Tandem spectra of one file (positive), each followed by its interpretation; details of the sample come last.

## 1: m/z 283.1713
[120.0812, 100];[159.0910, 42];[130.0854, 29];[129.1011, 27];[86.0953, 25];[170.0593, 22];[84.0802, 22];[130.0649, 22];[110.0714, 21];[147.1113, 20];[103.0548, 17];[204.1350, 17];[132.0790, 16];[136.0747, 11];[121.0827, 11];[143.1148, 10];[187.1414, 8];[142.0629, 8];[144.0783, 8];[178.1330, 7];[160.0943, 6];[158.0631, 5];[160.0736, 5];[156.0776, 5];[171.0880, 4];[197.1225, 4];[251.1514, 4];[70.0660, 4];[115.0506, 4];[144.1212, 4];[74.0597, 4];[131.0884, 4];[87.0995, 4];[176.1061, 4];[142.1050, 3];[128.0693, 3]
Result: By mass alone: 110.0714 C5H8N3+. RT 2.8 min.

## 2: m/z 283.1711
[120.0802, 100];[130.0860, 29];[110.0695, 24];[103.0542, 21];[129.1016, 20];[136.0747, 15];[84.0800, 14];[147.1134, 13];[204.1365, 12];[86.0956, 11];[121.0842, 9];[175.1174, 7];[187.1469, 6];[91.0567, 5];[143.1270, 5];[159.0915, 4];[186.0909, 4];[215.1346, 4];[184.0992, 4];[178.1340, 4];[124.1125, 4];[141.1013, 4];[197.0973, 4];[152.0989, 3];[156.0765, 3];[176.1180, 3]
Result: By mass alone: 103.0542 C8H7+. RT 2.7 min.

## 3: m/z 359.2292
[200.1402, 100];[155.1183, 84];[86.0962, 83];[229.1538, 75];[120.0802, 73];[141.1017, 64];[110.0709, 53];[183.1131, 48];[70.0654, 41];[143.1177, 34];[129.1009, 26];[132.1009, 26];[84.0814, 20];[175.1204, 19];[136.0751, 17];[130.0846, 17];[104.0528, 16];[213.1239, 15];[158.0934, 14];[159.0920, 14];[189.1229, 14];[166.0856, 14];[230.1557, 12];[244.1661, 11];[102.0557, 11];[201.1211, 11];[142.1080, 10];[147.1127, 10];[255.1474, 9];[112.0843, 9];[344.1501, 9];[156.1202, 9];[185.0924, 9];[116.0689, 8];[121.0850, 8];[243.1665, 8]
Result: Tentative composition C16H31N4O5+. Estimated probability 0.64. RT 2.9 min.
Peak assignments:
- 229.1538: C11H21N2O3+
- 213.1239: C10H17N2O3+
- 189.1229: C8H17N2O3+
- 185.0924: C8H13N2O3+
- 183.1131: C9H15N2O2+
- 166.0856: C9H12NO2+
- 159.0920: C10H11N2+
- 155.1183: C8H15N2O+
- 147.1127: C6H15N2O2+
- 143.1177: C7H15N2O+
- 141.1017: C7H13N2O+
- 136.0751: C8H10NO+
- 132.1009: C6H14NO2+
- 110.0709: C5H8N3+
- 102.0557: C4H8NO2+
- 86.0962: C5H12N+
- 84.0814: C5H10N+
- 70.0654: C4H8N+

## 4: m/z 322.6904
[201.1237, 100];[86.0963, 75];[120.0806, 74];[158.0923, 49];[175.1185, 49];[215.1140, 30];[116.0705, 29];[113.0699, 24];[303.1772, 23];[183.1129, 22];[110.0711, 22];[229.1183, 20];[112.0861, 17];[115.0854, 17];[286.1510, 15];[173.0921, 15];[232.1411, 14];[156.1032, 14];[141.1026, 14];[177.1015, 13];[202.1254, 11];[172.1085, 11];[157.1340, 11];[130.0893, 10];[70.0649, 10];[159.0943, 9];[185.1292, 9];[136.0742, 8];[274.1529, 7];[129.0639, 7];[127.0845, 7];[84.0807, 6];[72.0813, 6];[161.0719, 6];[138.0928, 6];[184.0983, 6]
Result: By mass alone: 116.0705 C5H10NO2+, 112.0861 C5H10N3+, 110.0711 C5H8N3+, 86.0963 C5H12N+, 84.0807 C5H10N+, 72.0813 C4H10N+, 70.0649 C4H8N+. RT 2.7 min.

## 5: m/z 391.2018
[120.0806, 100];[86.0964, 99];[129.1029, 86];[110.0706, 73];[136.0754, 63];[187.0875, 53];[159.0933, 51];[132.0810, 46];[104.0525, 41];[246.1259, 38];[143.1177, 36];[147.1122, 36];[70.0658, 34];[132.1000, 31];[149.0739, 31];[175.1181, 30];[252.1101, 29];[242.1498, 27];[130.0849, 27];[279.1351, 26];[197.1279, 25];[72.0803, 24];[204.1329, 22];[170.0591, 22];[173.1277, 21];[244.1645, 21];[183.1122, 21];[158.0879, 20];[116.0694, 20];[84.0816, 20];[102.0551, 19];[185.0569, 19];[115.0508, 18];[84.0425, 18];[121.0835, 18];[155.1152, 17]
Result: By mass alone: 147.1122 C6H15N2O2+, 143.1177 C7H15N2O+, 136.0754 C8H10NO+, 132.0810 C9H10N+, 110.0706 C5H8N3+, 102.0551 C4H8NO2+, 86.0964 C5H12N+, 72.0803 C4H10N+. RT 2.8 min.

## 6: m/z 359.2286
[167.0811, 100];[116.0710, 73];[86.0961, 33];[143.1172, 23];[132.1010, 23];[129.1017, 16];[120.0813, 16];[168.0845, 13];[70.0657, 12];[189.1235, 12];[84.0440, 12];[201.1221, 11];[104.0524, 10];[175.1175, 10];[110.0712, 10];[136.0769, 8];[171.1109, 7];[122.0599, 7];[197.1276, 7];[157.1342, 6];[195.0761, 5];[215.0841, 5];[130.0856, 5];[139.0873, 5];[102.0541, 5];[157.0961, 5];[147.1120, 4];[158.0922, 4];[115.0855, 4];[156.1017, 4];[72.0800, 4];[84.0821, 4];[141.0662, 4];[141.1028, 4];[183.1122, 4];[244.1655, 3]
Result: Likely formula C16H30N4O5 ([M+H]+, ion C16H31N4O5+). A better scan would help confirm this. Estimated probability 0.89. RT 2.8 min.
Peak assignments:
- 201.1221: C9H17N2O3+
- 197.1276: C10H17N2O2+
- 195.0761: C9H11N2O3+
- 189.1235: C8H17N2O3+
- 167.0811: C8H11N2O2+
- 158.0922: C6H12N3O2+
- 157.1342: C8H17N2O+
- 157.0961: C7H13N2O2+
- 156.1017: C8H14NO2+
- 147.1120: C6H15N2O2+
- 143.1172: C7H15N2O+
- 139.0873: C7H11N2O+
- 132.1010: C6H14NO2+
- 130.0856: C6H12NO2+
- 122.0599: C7H8NO+
- 116.0710: C5H10NO2+
- 115.0855: C5H11N2O+
- 110.0712: C5H8N3+
- 102.0541: C4H8NO2+
- 86.0961: C5H12N+
- 84.0440: C4H6NO+
- 72.0800: C4H10N+
- 70.0657: C4H8N+

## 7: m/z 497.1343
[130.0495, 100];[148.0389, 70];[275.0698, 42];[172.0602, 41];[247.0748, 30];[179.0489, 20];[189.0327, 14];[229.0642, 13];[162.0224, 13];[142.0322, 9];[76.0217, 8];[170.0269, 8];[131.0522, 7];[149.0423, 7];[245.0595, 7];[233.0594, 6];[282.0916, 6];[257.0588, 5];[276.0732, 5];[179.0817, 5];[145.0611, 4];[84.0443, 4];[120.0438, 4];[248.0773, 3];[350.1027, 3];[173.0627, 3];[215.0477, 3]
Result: Likely formula C20H24N4O9S ([M+H]+, ion C20H25N4O9S+). Estimated probability 0.81. RT 2.9 min.
Peak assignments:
- 179.0817: C9H11N2O2+
- 172.0602: C7H10NO4+
- 170.0269: C7H8NO2S+
- 162.0224: C5H8NO3S+
- 148.0389: C8H6NO2+
- 145.0611: C5H9N2O3+
- 142.0322: C6H8NOS+
- 130.0495: C5H8NO3+
- 76.0217: C2H6NS+
Candidates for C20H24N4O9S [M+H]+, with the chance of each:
- CC(=O)NC(CCC(=O)NC(CSC(=O)c1ccccc1NC=O)C(=O)NCC(=O)O)C(=O)O (in silico), p=0.10
- other, p=0.90

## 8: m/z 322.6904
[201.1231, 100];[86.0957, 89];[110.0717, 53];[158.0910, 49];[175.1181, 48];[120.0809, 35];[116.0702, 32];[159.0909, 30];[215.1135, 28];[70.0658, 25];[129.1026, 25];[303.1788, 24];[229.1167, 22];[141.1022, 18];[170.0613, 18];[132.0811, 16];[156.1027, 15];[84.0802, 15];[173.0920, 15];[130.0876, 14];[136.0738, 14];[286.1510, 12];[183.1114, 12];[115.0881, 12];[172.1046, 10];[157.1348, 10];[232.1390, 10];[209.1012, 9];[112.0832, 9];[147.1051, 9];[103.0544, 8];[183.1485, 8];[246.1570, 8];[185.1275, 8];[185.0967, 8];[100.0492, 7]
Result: By mass alone: 116.0702 C5H10NO2+, 103.0544 C8H7+, 86.0957 C5H12N+, 84.0802 C5H10N+. RT 2.6 min.

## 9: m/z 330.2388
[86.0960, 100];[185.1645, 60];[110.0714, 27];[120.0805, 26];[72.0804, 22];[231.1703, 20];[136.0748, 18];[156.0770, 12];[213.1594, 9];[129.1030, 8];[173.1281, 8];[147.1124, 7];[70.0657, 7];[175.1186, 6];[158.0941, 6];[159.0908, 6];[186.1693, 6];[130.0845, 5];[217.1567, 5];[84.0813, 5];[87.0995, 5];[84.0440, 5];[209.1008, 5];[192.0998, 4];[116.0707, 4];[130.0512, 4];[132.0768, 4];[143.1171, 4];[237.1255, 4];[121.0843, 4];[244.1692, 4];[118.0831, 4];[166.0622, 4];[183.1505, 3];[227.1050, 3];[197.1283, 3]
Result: Likely formula C16H31N3O4 ([M+H]+, ion C16H32N3O4+). Estimated probability 0.94. RT 2.8 min.
Peak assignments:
- 231.1703: C11H23N2O3+ loss of C5H9NO
- 213.1594: C11H21N2O2+
- 185.1645: C10H21N2O+
- 173.1281: C8H17N2O2+
- 159.0908: C10H11N2+
- 156.0770: C6H10N3O2+
- 147.1124: C6H15N2O2+
- 143.1171: C7H15N2O+
- 136.0748: C8H10NO+
- 132.0768: C4H10N3O2+
- 116.0707: C5H10NO2+
- 110.0714: C5H8N3+
- 86.0960: C5H12N+
- 84.0813: C5H10N+
- 84.0440: C4H6NO+
- 72.0804: C4H10N+
- 70.0657: C4H8N+
Candidates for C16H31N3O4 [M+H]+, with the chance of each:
- Leu-Val-Val, CC(C)CC(N)C(=O)NC(C(=O)NC(C(=O)O)C(C)C)C(C)C, p=0.11
- Ile-Val-Val, CCC(C)C(N)C(=O)NC(C(=O)NC(C(=O)O)C(C)C)C(C)C, p=0.05
- Val-Ile-Val, CCC(C)C(NC(=O)C(N)C(C)C)C(=O)NC(C(=O)O)C(C)C, p=0.05
- Val-Leu-Val, CC(C)CC(NC(=O)C(N)C(C)C)C(=O)NC(C(=O)O)C(C)C, p=0.03
- other, p=0.76

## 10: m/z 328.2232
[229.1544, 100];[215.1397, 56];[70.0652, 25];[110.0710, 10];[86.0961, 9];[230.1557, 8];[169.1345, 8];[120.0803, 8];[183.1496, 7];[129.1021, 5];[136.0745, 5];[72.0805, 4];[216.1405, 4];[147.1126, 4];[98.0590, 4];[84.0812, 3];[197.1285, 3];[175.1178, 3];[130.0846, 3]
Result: Tentatively CCC(C)C(NC(=O)C1CCCN1C(=O)C(N)C(C)C)C(=O)O or a related isomer (C16H29N3O4, [M+H]+). Estimated probability 0.52. RT 2.6 min.
Peak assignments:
- 229.1544: C11H21N2O3+ loss of C5H9NO
- 183.1496: C10H19N2O+
- 136.0745: C8H10NO+
- 110.0710: C5H8N3+
- 86.0961: C5H12N+
- 72.0805: C4H10N+
- 70.0652: C4H8N+
Candidates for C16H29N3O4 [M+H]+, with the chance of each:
- CCC(C)C(NC(=O)C1CCCN1C(=O)C(N)C(C)C)C(=O)O, p=0.32
- Diprotin B, CC(C)CC(NC(=O)C1CCCN1C(=O)C(N)C(C)C)C(=O)O, p=0.21
- Ile-Pro-Val, CCC(C)C(N)C(=O)N1CCCC1C(=O)NC(C(=O)O)C(C)C, p=0.04
- other, p=0.43

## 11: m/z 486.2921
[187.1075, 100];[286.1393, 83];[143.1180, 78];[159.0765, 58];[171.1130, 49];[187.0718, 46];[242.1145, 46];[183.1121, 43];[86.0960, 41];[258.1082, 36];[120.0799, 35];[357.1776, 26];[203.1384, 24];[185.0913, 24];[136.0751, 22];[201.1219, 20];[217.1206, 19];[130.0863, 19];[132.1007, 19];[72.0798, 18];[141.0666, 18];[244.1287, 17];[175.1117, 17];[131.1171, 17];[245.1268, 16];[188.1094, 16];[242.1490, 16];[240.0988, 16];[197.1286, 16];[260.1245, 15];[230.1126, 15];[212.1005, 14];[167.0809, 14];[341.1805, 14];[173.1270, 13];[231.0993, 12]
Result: Likely formula C22H39N5O7 ([M+H]+, ion C22H40N5O7+). Likely class: Polypeptides. A better scan would help confirm this. Estimated probability 0.85. RT 2.7 min.
Peak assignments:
- 341.1805: C15H25N4O5+
- 286.1393: C12H20N3O5+
- 260.1245: C10H18N3O5+
- 258.1082: C10H16N3O5+
- 245.1268: C12H15N5O+•
- 244.1287: C10H18N3O4+
- 242.1490: C11H20N3O3+
- 242.1145: C12H18O5+•
- 240.0988: C12H16O5+•
- 231.0993: C12H13N3O2+•
- 230.1126: C9H16N3O4+
- 217.1206: C12H15N3O+•
- 203.1384: C9H19N2O3+
- 197.1286: C10H17N2O2+
- 187.1075: C8H15N2O3+
- 187.0718: C7H11N2O4+
- 185.0913: C8H13N2O3+
- 183.1121: C9H15N2O2+
- 175.1117: C12H15O+
- 171.1130: C8H15N2O2+
- 167.0809: C8H11N2O2+
- 159.0765: C6H11N2O3+
- 143.1180: C7H15N2O+
- 141.0666: C6H9N2O2+
- 136.0751: C8H10NO+
- 131.1171: C6H15N2O+
- 130.0863: C6H12NO2+
- 86.0960: C5H12N+
- 72.0798: C4H10N+
Candidates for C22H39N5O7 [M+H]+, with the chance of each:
- CC(C)CC(N)C(=O)NC(C)C(=O)NC(CO)C(=O)N1CCCC1C(=O)NC(C(=O)O)C(C)C (in silico), p=0.07
- CC(C)CC(NC(=O)C(C)N)C(=O)NC(CO)C(=O)N1CCCC1C(=O)NC(C(=O)O)C(C)C (in silico), p=0.03
- other, p=0.90

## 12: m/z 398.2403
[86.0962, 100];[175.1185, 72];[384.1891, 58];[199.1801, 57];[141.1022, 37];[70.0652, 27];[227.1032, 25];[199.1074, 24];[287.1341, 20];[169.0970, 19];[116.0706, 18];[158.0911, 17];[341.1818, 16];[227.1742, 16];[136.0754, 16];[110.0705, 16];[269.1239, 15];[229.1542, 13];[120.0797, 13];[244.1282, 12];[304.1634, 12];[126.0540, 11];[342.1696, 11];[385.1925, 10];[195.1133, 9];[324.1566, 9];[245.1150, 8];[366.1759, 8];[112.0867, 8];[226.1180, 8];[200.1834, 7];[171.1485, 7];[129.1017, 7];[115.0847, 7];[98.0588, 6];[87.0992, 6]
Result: Tentative composition C18H32N5O5+. The call may need more than this one scan. Estimated probability 0.62. RT 2.7 min.
Peak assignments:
- 341.1818: C15H25N4O5+ loss of C3H7N
- 287.1341: C11H19N4O5+
- 269.1239: C11H17N4O4+
- 244.1282: C10H18N3O4+
- 229.1542: C11H21N2O3+
- 227.1742: C12H23N2O2+
- 226.1180: C10H16N3O3+
- 199.1801: C11H23N2O+
- 199.1074: C9H15N2O3+
- 195.1133: C10H15N2O2+
- 175.1185: C6H15N4O2+
- 171.1485: C9H19N2O+
- 169.0970: C8H13N2O2+
- 158.0911: C6H12N3O2+
- 141.1022: C7H13N2O+
- 136.0754: C8H10NO+
- 126.0540: C6H8NO2+
- 116.0706: C5H10NO2+
- 112.0867: C5H10N3+
- 110.0705: C5H8N3+
- 86.0962: C5H12N+
- 70.0652: C4H8N+

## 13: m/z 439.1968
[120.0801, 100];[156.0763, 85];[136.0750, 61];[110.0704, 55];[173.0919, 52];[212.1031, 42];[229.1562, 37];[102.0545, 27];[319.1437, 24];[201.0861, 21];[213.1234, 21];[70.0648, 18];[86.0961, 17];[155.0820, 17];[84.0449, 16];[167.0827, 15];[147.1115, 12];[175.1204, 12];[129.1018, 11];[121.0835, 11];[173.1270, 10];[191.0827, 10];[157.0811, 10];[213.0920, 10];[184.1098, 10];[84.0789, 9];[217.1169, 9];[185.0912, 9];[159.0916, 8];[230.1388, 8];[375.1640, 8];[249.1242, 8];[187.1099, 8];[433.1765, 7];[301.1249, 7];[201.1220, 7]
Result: Tentative composition C23H27N4O5+. The call may need more than this one scan. Estimated probability 0.57. RT 2.9 min.
Peak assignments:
- 375.1640: C18H23N4O5+ loss of C5H4
- 319.1437: C20H19N2O2+
- 230.1388: C11H20NO4+
- 229.1562: C14H19N3+•
- 217.1169: C9H17N2O4+
- 213.1234: C10H17N2O3+
- 212.1031: C9H14N3O3+
- 201.1220: C9H17N2O3+
- 201.0861: C8H13N2O4+
- 185.0912: C8H13N2O3+
- 173.0919: C7H13N2O3+
- 159.0916: C10H11N2+
- 156.0763: C6H10N3O2+
- 155.0820: C7H11N2O2+
- 136.0750: C8H10NO+
- 110.0704: C5H8N3+
- 102.0545: C4H8NO2+
- 86.0961: C5H12N+
- 84.0449: C4H6NO+
- 70.0648: C4H8N+
Candidates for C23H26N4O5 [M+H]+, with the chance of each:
- CC(N)C(=O)NC(Cc1ccc(O)cc1)C(=O)NC(Cc1c[nH]c2ccccc12)C(=O)O, p=0.24
- other, p=0.76

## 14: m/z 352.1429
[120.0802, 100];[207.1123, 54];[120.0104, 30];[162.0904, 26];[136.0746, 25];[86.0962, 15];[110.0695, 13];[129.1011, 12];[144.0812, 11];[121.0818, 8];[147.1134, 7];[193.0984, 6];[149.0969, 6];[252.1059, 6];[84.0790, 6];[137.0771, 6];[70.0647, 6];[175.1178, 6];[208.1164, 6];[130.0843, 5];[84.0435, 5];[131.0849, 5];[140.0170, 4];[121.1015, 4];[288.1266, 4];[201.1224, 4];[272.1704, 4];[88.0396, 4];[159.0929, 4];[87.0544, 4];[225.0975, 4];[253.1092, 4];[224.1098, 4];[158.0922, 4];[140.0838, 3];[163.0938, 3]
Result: Likely formula C14H25NO7S ([M+H]+, ion C14H26NO7S+). A better scan would help confirm this. Estimated probability 0.74. RT 2.7 min.
Peak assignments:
- 288.1266: C13H22NO4S+ loss of CH2O2 + H2O
- 162.0904: C10H12NO+
- 144.0812: C10H10N+
- 140.0170: C6H6NOS+
- 136.0746: C8H10NO+
- 131.0849: C10H11+
- 121.1015: C9H13+
- 120.0104: C3H6NO2S+
- 86.0962: C5H12N+
- 84.0435: C4H6NO+
- 70.0647: C4H8N+

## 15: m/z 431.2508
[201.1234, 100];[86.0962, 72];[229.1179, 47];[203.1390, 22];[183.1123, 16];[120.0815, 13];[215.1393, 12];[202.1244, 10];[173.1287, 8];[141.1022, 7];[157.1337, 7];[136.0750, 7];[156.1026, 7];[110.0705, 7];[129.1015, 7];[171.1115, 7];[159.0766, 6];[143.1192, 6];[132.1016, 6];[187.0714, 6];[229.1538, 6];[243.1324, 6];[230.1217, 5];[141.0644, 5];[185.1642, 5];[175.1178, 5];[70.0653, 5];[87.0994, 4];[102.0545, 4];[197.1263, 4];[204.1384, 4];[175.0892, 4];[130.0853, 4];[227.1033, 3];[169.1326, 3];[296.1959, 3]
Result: Likely formula C19H34N4O7 ([M+H]+, ion C19H35N4O7+). Estimated probability 0.88. RT 3.0 min.
Peak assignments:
- 229.1538: C11H21N2O3+
- 229.1179: C10H17N2O4+
- 215.1393: C10H19N2O3+
- 203.1390: C9H19N2O3+
- 201.1234: C9H17N2O3+
- 187.0714: C7H11N2O4+
- 185.1642: C10H21N2O+
- 183.1123: C9H15N2O2+
- 175.1178: C6H15N4O2+
- 173.1287: C8H17N2O2+
- 171.1115: C8H15N2O2+
- 159.0766: C6H11N2O3+
- 157.1337: C8H17N2O+
- 141.1022: C7H13N2O+
- 136.0750: C8H10NO+
- 132.1016: C6H14NO2+
- 110.0705: C5H8N3+
- 102.0545: C4H8NO2+
- 86.0962: C5H12N+
- 70.0653: C4H8N+

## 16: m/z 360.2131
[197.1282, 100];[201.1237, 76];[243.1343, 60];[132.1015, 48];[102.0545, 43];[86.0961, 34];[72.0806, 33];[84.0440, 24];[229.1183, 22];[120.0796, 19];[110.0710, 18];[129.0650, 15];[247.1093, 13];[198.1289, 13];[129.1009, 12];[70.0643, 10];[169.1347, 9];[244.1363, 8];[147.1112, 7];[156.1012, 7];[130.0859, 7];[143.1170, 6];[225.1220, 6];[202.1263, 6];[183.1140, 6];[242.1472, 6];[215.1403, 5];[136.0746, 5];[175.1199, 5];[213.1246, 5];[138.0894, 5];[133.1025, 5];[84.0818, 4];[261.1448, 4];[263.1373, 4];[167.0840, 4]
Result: Tentatively Glu-Leu-Val, CC(C)CC(NC(=O)C(N)CCC(=O)O)C(=O)NC(C(=O)O)C(C)C or a related isomer (C16H29N3O6, [M+H]+). Estimated probability 0.52. RT 2.7 min.
Peak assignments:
- 261.1448: C11H21N2O5+ loss of C5H9NO
- 243.1343: C11H19N2O4+
- 229.1183: C10H17N2O4+
- 225.1220: C11H17N2O3+
- 201.1237: C9H17N2O3+
- 197.1282: C10H17N2O2+
- 156.1012: C8H14NO2+
- 143.1170: C7H15N2O+
- 136.0746: C8H10NO+
- 132.1015: C6H14NO2+
- 130.0859: C6H12NO2+
- 129.0650: C5H9N2O2+
- 110.0710: C5H8N3+
- 102.0545: C4H8NO2+
- 86.0961: C5H12N+
- 84.0440: C4H6NO+
- 72.0806: C4H10N+
- 70.0643: C4H8N+
Candidates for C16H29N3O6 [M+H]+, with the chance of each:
- Val-Glu-Leu, CC(C)CC(NC(=O)C(CCC(=O)O)NC(=O)C(N)C(C)C)C(=O)O, p=0.11
- Glu-Leu-Val, CC(C)CC(NC(=O)C(N)CCC(=O)O)C(=O)NC(C(=O)O)C(C)C, p=0.06
- Val-Glu-Ile, CCC(C)C(NC(=O)C(CCC(=O)O)NC(=O)C(N)C(C)C)C(=O)O, p=0.06
- Glu-Val-Leu, CC(C)CC(NC(=O)C(NC(=O)C(N)CCC(=O)O)C(C)C)C(=O)O, p=0.04
- Glu-Ile-Val, CCC(C)C(NC(=O)C(N)CCC(=O)O)C(=O)NC(C(=O)O)C(C)C, p=0.03
- other, p=0.70

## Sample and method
Sample origin: Mus musculus
Instrument: impact
Method: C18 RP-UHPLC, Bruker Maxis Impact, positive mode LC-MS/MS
